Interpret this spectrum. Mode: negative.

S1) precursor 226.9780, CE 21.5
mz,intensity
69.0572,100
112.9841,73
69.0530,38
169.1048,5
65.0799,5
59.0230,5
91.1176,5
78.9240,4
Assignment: Likely inorganic or metal-containing ion. A better scan would help confirm this. Elutes at 792 s.

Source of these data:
Sample origin: Solanum lycopersicum
MS platform: Thermo Q Exactive Plus Orbitrap
Study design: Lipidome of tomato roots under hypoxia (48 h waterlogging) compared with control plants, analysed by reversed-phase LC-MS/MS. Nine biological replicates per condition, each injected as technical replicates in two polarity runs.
Method: C30 reversed phase, negative mode
Treatment: control (no waterlogging)
Strain: Moneymaker
Extract: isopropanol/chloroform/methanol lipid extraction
Material: roots
Title: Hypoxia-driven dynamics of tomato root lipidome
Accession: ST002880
